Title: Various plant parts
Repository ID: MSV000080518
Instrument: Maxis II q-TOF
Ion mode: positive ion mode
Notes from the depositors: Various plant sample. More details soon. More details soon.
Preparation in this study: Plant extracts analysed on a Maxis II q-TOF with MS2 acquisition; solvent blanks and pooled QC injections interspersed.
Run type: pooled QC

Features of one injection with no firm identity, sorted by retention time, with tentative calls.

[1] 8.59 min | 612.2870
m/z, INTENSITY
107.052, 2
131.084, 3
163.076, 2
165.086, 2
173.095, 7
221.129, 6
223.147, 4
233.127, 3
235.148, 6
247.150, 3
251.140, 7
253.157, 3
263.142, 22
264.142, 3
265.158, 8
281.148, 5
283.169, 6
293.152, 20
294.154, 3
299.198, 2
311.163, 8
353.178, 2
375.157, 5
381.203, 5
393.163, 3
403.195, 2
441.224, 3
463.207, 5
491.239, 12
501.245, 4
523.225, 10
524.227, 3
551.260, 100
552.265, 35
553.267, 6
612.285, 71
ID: Likely formula C32H44O10 ([M+Na]+, ion C32H44NaO10+). The selected precursor is its M+1 isotope peak.

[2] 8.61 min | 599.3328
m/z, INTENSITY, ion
105.033, 55, C7H5O+
106.040, 7, 
133.102, 10, C10H13+
137.098, 8, 
145.100, 7, C11H13+
161.132, 13, C12H17+
169.099, 5, C8H13N2O2+
173.092, 8, C7H13N2O3+
173.132, 5, C13H17+
175.113, 5, C12H15O+
177.114, 5, 
183.118, 7, C14H15+
201.129, 6, C14H17O+
209.138, 6, C9H21O5+
215.142, 9, C15H19O+
225.126, 12, C16H17O+
225.163, 19, C17H21+
239.141, 6, 
243.169, 7, C12H23N2O3+
253.194, 18, C19H25+
271.207, 31, C19H27O+
281.149, 5, C14H21N2O4+
281.186, 73, C15H25N2O3+
283.175, 6, C12H27O7+
299.198, 100, 
300.205, 18, 
313.218, 8, C21H29O2+
317.207, 10, 
323.194, 7, C17H27N2O4+
331.217, 5, C23H27N2+
341.212, 15, 
403.229, 6, 
435.256, 5, 
453.349, 6, C29H45N2O2+ (C4H2O6 lost)
523.267, 5, C31H39O7+ (C2H8N2O lost)
524.272, 7, 
ID: Best ion formula, uncertain: C33H47N2O8+. Another ion of the same compound would help confirm this.

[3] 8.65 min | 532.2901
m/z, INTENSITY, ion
83.051, 6, 
159.080, 3, 
161.060, 4, 
171.080, 3, 
175.075, 3, 
199.073, 2, 
199.111, 2, 
201.089, 3, 
207.116, 3, 
211.110, 3, 
225.126, 5, C16H17O+
227.105, 2, 
235.109, 2, 
237.126, 7, C17H17O+
239.104, 4, C16H15O2+
239.139, 2, 
249.163, 5, C19H21+
253.120, 6, C17H17O2+
267.172, 20, C19H23O+
268.176, 3, 
273.111, 2, 
277.157, 23, C20H21O+
278.160, 5, 
295.168, 100, C20H23O2+
296.170, 24, 
297.176, 3, 
313.177, 24, C20H25O3+
314.181, 7, 
327.194, 4, C21H27O3+
337.177, 17, C22H25O3+ (C7H17NO5 lost)
338.180, 5, 
355.190, 20, C22H27O4+ (C7H15NO4 lost)
356.193, 5, 
395.220, 5, C25H31O4+ (C4H11NO4 lost)
415.210, 3, 
532.288, 2, C29H42NO8+ precursor
ID: Likely formula C29H38O8 ([M+NH4]+, ion C29H42NO8+). This scan alone may not settle the call.

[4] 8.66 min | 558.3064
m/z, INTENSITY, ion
105.033, 41, C7H5O+
107.048, 12, C7H7O+
121.101, 5, C9H13+
133.101, 6, C10H13+
145.102, 8, C11H13+
163.111, 10, C11H15O+
175.147, 9, C13H19+
177.090, 6, C11H13O2+
177.101, 10, 
177.110, 7, 
184.119, 6, 
191.145, 13, 
193.160, 8, C13H21O+
199.117, 6, 
203.139, 7, 
215.138, 7, 
219.135, 15, C14H19O2+
225.124, 8, 
225.161, 7, C17H21+
241.158, 8, C17H21O+
243.173, 7, C17H23O+
253.193, 12, C19H25+
271.209, 20, 
281.192, 26, C20H25O+
282.189, 12, C12H28NO6+
295.160, 15, 
295.191, 8, C17H27O4+
299.197, 100, C20H27O2+
300.194, 9, C19H26NO2+
313.176, 14, C20H25O3+
313.210, 11, 
317.208, 25, C20H29O3+
318.210, 6, 
393.252, 9, 
421.231, 19, 
497.357, 9, 
ID: Best ion formula, uncertain: C31H44NO8+.

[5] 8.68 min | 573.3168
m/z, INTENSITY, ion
83.051, 26, 
155.085, 7, C12H11+
169.096, 6, C8H13N2O2+
173.099, 7, 
201.083, 10, 
207.115, 21, 
211.108, 16, C10H15N2O3+
211.131, 7, 
221.133, 7, C17H17+
223.111, 10, C16H15O+
225.126, 9, C16H17O+
237.127, 8, C17H17O+
237.160, 11, C13H21N2O2+
240.111, 6, 
247.147, 11, C19H19+
249.115, 9, 
249.159, 15, C14H21N2O2+
251.105, 7, C17H15O2+
253.135, 8, C16H17N2O+
265.158, 9, C19H21O+
266.162, 7, 
267.168, 17, C14H23N2O3+
275.141, 12, 
277.156, 53, 
293.148, 29, C15H21N2O4+
294.151, 8, 
295.166, 100, 
296.167, 16, 
311.162, 25, 
312.167, 19, 
313.178, 40, 
314.183, 6, 
337.178, 32, 
355.186, 28, 
377.206, 8, C20H29N2O5+ (C11H16O3 lost)
393.205, 7, 
ID: Best ion formula, uncertain: C31H45N2O8+. Another ion of the same compound would help confirm this.

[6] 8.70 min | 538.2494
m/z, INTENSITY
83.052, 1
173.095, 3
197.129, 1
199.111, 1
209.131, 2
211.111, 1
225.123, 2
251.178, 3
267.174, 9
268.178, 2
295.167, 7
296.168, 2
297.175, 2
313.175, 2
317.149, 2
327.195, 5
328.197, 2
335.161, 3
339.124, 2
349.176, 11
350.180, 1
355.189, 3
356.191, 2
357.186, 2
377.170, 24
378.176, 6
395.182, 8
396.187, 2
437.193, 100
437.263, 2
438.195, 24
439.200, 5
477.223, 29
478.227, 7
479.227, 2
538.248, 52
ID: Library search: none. Formula candidates: C23H40NO13+ 0.35.

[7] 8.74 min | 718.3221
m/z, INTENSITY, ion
105.034, 9, C7H5O+
106.030, 8, 
124.039, 56, C6H6NO2+
125.042, 5, 
171.117, 5, C13H15+
173.132, 5, C13H17+
209.131, 7, C16H17+
223.110, 4, C16H15O+
223.147, 11, C17H19+
251.178, 27, C19H23+
252.180, 5, 
261.163, 9, C20H21+
269.185, 12, 
270.193, 4, 
279.173, 100, C20H23O+
280.176, 21, 
297.182, 41, C20H25O2+
298.187, 13, 
315.193, 7, C20H27O3+
339.191, 8, C22H27O3+
343.223, 6, C22H31O3+
353.208, 12, C23H29O3+
402.206, 14, C26H28NO3+
410.229, 6, 
413.232, 25, C25H33O5+
414.230, 7, 
420.213, 18, C26H30NO4+
462.225, 4, C28H32NO5+
476.245, 4, 
480.236, 5, C28H34NO6+
494.250, 5, C29H36NO6+
536.265, 27, C31H38NO7+ (C9H10O4 lost)
537.269, 10, 
554.279, 10, 
596.289, 6, C33H42NO9+ (C7H6O2 lost)
718.321, 37, C40H48NO11+ precursor
ID: Likely formula C40H47NO11 ([M+H]+, ion C40H48NO11+).

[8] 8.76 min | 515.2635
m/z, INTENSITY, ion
93.071, 3, 
107.087, 3, 
149.058, 3, 
159.080, 4, C11H11O+
161.059, 6, C10H9O2+
175.113, 2, 
185.064, 3, 
187.071, 3, 
189.089, 3, 
199.116, 4, 
201.093, 3, 
209.135, 2, 
225.113, 2, 
225.118, 3, 
227.104, 3, 
237.132, 4, C10H21O6+
239.098, 2, 
239.146, 2, 
239.180, 4, 
249.158, 3, 
267.172, 21, C19H23O+
268.179, 3, 
269.157, 3, 
273.115, 4, 
277.156, 18, C20H21O+
278.158, 5, 
295.168, 100, C20H23O2+
296.170, 24, 
297.176, 4, 
313.178, 28, C20H25O3+
314.186, 5, 
327.193, 5, C21H27O3+ (C8H12O5 lost)
337.176, 18, C22H25O3+ (C7H14O5 lost)
353.169, 4, 
355.190, 14, C22H27O4+ (C7H12O4 lost)
453.329, 13, 
ID: Likely formula C29H38O8 ([M+H]+, ion C29H39O8+).

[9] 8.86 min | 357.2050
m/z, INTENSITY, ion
82.868, 16, 
91.056, 18, 
145.097, 58, 
152.007, 18, 
155.130, 14, 
157.101, 42, C12H13+
171.115, 27, C13H15+ (C9H14O4 lost)
173.097, 32, C12H13O+ (C10H16O3 lost)
175.110, 25, C12H15O+ (C10H14O3 lost)
177.090, 19, C11H13O2+ (C11H16O2 lost)
183.122, 34, 
184.119, 19, 
185.095, 16, C13H13O+ (C9H16O3 lost)
193.097, 14, 
195.118, 36, C15H15+ (C7H14O4 lost)
199.111, 18, C14H15O+ (C8H14O3 lost)
201.089, 30, C13H13O2+ (C9H16O2 lost)
201.126, 17, C14H17O+ (C8H12O3 lost)
211.149, 51, C16H19+ (C6H10O4 lost)
215.106, 93, C14H15O2+ (C8H14O2 lost)
221.138, 19, 
223.143, 25, 
226.134, 21, 
227.184, 14, 
232.119, 17, 
237.173, 42, 
238.163, 24, 
239.143, 22, C17H19O+ (C5H10O3 lost)
255.148, 17, 
255.173, 46, C18H23O+ (C4H6O3 lost)
257.163, 16, 
269.188, 32, C19H25O+ (C3H4O3 lost)
279.171, 16, C20H23O+ (C2H6O3 lost)
295.160, 19, 
297.184, 100, C20H25O2+ (C2H4O2 lost)
298.200, 23, 
ID: Best ion formula, uncertain: C22H29O4+.

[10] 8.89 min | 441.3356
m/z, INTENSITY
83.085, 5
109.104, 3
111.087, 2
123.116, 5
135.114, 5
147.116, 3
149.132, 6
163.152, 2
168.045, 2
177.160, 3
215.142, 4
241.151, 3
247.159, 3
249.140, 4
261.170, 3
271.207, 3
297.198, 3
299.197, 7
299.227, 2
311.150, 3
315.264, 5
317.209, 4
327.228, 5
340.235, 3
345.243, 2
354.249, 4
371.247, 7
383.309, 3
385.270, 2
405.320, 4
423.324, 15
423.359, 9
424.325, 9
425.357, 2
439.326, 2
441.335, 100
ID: Best ion formula, uncertain: C29H45O3+.

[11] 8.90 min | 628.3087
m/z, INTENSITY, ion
105.032, 10, C7H5O+
120.044, 21, 
123.079, 14, C8H11O+
124.040, 53, 
149.094, 9, 
168.034, 6, 
171.082, 8, C12H11O+
189.090, 7, C12H13O2+
197.132, 7, C15H17+
199.073, 8, C13H11O2+
207.102, 7, C12H15O3+
211.148, 6, C16H19+
239.178, 9, C18H23+
257.093, 13, C19H13O+
263.127, 44, C15H19O4+
264.130, 12, 
265.155, 7, 
267.172, 30, C19H23O+
268.177, 13, 
277.158, 15, C20H21O+
285.184, 15, C19H25O2+
293.155, 15, C20H21O2+
295.169, 51, C20H23O2+
296.169, 14, C12H26NO7+
313.179, 44, C20H25O3+
314.179, 12, 
333.131, 6, 
353.176, 7, 
355.186, 7, C22H27O4+
359.224, 6, 
369.206, 27, C23H29O4+
429.226, 100, C25H33O6+ (C9H13NO4 lost)
430.230, 42, 
431.248, 6, 
447.245, 8, 
628.310, 7, C34H46NO10+ precursor
ID: Best ion formula, uncertain: C34H46NO10+. This scan alone may not settle the call.

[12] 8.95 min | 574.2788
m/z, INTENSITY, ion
105.035, 28, C7H5O+
123.080, 9, C8H11O+
145.102, 8, C11H13+
149.099, 4, 
161.096, 5, C11H13O+
163.112, 9, C11H15O+
173.096, 11, C12H13O+
187.111, 4, C13H15O+
189.092, 5, C12H13O2+
191.104, 13, C12H15O2+
199.110, 6, C14H15O+
201.092, 4, C13H13O2+
211.109, 7, C15H15O+
213.126, 6, C15H17O+
217.123, 7, C14H17O2+
225.127, 9, C16H17O+
227.144, 5, C16H19O+
229.122, 7, C15H17O2+
237.123, 6, 
249.162, 13, C19H21+
253.121, 9, C17H17O2+
253.153, 6, 
255.138, 6, C17H19O2+
267.172, 28, C19H23O+
268.176, 6, 
271.129, 5, C17H19O3+
277.158, 20, C20H21O+
278.162, 4, 
285.184, 15, C19H25O2+
295.168, 100, C20H23O2+
296.171, 18, 
313.179, 83, C20H25O3+
314.182, 18, 
375.160, 5, C24H23O4+ (C10H17NO3 lost)
417.203, 28, C27H29O4+ (C7H11NO3 lost)
418.207, 8, 
ID: Tentatively Ingenol 3,20-dibenzoate, CC1=CC23C(=O)C(C=C(COC(=O)c4ccccc4)C(O)C2(O)C1OC(=O)c1ccccc1)C1C(CC3C)C1(C)C or a related isomer (C34H36O7, [M+NH4]+). Class: Prenol lipids.
Structure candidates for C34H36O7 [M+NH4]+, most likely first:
  11% Ingenol 3,20-dibenzoate, CC1=CC23C(=O)C(C=C(COC(=O)c4ccccc4)C(O)C2(O)C1OC(=O)c1ccccc1)C1C(CC3C)C1(C)C
  89% something else

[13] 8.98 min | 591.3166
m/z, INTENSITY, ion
133.065, 8, C9H9O+
133.100, 31, C10H13+
165.089, 6, C10H13O2+
175.111, 6, C12H15O+
181.102, 10, C14H13+
195.116, 20, C15H15+
197.095, 5, C14H13O+
207.115, 5, C16H15+
209.131, 9, C16H17+
211.109, 9, C15H15O+
223.146, 7, C17H19+
225.128, 11, C16H17O+
225.163, 8, C17H21+
235.148, 6, C18H19+
237.163, 26, C18H21+
238.168, 5, 
249.162, 10, C19H21+
253.122, 11, C17H17O2+
253.158, 49, C18H21O+
254.162, 5, 
265.158, 16, C19H21O+
267.173, 57, C19H23O+
268.176, 12, 
277.158, 19, C20H21O+
285.186, 16, C19H25O2+
295.169, 100, C20H23O2+
296.170, 25, 
297.180, 7, 
311.166, 6, 
313.178, 21, C20H25O3+
327.195, 7, C21H27O3+
355.190, 23, C22H27O4+
356.198, 6, 
383.222, 12, C24H31O4+
443.241, 10, C26H35O6+ (C6H12O4 lost)
503.269, 6, 
ID: Likely formula C32H46O10 ([M+H]+, ion C32H47O10+).

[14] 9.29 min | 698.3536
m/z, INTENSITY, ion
106.028, 6, C6H4NO+
124.039, 75, C6H6NO2+
173.131, 7, C13H17+
209.131, 7, C16H17+
223.148, 6, C17H19+
237.164, 5, C18H21+
251.178, 26, C19H23+
261.162, 10, C20H21+
269.188, 13, C19H25O+
279.173, 100, C20H23O+
280.176, 21, 
297.183, 49, C20H25O2+
298.188, 11, 
315.196, 5, C20H27O3+
339.194, 12, C22H27O3+
357.242, 5, C23H33O3+
367.227, 13, C24H31O3+
385.234, 5, C24H33O4+
402.204, 18, C26H28NO3+
403.213, 4, 
410.233, 7, 
420.214, 16, C26H30NO4+
421.219, 5, 
427.247, 27, C26H35O5+
428.256, 6, C29H34NO2+
480.235, 4, C28H34NO6+
490.259, 6, 
508.269, 6, 
550.281, 25, C32H40NO7+ (C6H12O4 lost)
551.282, 6, 
568.289, 12, C32H42NO8+ (C6H10O3 lost)
569.291, 6, 
610.293, 7, 
621.307, 6, C36H45O9+ (C2H7NO2 lost)
638.337, 5, C36H48NO9+ (C2H4O2 lost)
698.352, 57, C38H52NO11+ precursor
ID: Likely formula C38H51NO11 ([M+H]+, ion C38H52NO11+).

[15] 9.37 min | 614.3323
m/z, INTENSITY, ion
95.086, 8, C7H11+
105.034, 63, C7H5O+
107.049, 12, C7H7O+
120.045, 13, 
121.102, 8, C9H13+
145.098, 11, 
149.096, 11, C10H13O+
157.100, 9, C12H13+
173.095, 9, C12H13O+
173.132, 7, C13H17+
175.112, 7, C12H15O+
197.133, 7, C15H17+
199.110, 8, C14H15O+
203.107, 8, C13H15O2+
221.125, 6, 
223.146, 8, C17H19+
225.161, 16, C17H21+
226.165, 7, 
253.192, 45, C19H25+
271.203, 16, C19H27O+
281.189, 88, C20H25O+
282.189, 10, 
283.169, 15, C19H23O2+
293.152, 11, C20H21O2+
295.162, 8, 
299.198, 100, C20H27O2+
300.199, 17, 
301.203, 11, 
311.161, 29, C20H23O3+
355.227, 16, C23H31O3+
373.235, 7, C23H33O4+
403.225, 6, C27H31O3+
415.244, 12, C25H35O5+ (C9H13NO4 lost)
423.219, 18, C26H31O5+ (C8H17NO4 lost)
537.281, 50, C32H41O7+ (C2H7NO2 lost)
538.285, 12, 
ID: Best ion formula, uncertain: C34H48NO9+. This scan alone may not settle the call.

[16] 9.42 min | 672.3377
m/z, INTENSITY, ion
105.034, 17, C7H5O+
109.101, 4, 
133.101, 4, 
171.115, 4, 
173.132, 6, C13H17+
209.130, 5, C16H17+
223.112, 4, 
223.148, 7, C17H19+
237.125, 5, C17H17O+
251.178, 24, C19H23+
252.181, 6, 
261.161, 7, C20H21+
269.189, 18, C19H25O+
270.191, 4, 
279.173, 100, C20H23O+
280.176, 22, 
297.183, 68, C20H25O2+
298.186, 13, 
311.197, 5, C21H27O2+
315.193, 7, C20H27O3+
321.184, 5, C22H25O2+
335.147, 4, 
339.194, 17, C22H27O3+
343.225, 6, C22H31O3+
353.209, 14, C23H29O3+
357.206, 4, 
371.219, 12, C23H31O4+
401.210, 5, C27H29O3+
413.231, 46, C25H33O5+
414.233, 12, 
431.241, 8, C25H35O6+
473.252, 6, C27H37O7+ (C9H13NO4 lost)
533.273, 5, C29H41O9+ (C7H9NO2 lost)
535.266, 17, C32H39O7+ (C4H11NO4 lost)
536.270, 7, 
595.292, 4, C34H43O9+ (C2H7NO2 lost)
ID: Likely formula C36H46O11 ([M+NH4]+, ion C36H50NO11+).
Structure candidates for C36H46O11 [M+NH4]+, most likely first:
  12% Euphorbiaproliferin I, CCC(=O)OC1C(C)CC2(OC(C)=O)C1C(OC(C)=O)C13COC(C)(C2OC(=O)c2ccccc2)C1C1C(CC3OC(C)=O)C1(C)C
  88% something else
